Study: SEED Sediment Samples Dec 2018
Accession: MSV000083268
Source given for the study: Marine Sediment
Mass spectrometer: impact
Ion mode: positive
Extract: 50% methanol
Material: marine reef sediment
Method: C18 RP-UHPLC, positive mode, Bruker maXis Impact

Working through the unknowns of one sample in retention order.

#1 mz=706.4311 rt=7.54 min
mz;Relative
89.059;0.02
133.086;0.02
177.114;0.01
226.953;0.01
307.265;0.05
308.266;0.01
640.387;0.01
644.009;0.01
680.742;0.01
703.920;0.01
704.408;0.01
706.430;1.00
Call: By mass alone: 133.086 C6H13O3+, 89.059 C4H9O2+. No formula scored well. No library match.

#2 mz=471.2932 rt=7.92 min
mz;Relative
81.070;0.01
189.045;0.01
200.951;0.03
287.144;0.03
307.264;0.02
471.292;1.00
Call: Best ion formula, uncertain: C25H43O8+. This scan alone may not settle the call.

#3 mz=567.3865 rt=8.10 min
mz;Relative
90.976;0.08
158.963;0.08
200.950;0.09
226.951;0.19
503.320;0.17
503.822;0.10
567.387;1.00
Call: Best ion formula, uncertain: C30H56NaO8+. This scan alone may not settle the call.

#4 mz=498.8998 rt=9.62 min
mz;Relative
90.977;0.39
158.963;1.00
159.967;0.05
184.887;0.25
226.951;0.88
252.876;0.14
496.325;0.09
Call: Probably not a sample metabolite as such: salt cluster ion, C7H3O10F6Na6+.

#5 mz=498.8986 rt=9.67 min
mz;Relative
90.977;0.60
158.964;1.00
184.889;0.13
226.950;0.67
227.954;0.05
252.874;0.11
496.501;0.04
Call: Likely inorganic or metal-containing ion.

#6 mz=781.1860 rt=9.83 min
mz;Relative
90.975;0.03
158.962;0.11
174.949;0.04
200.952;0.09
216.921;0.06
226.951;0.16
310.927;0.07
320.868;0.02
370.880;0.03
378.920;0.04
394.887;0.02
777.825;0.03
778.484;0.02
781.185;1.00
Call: Likely siloxane background ion. This scan alone may not settle the call.

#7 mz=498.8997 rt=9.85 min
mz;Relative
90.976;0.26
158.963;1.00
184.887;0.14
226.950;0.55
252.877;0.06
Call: Probably not a sample metabolite as such: salt cluster ion, C7H3O10F6Na6+.

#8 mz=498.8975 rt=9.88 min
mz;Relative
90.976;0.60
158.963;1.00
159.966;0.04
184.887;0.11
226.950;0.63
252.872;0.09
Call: Likely inorganic or metal-containing ion.
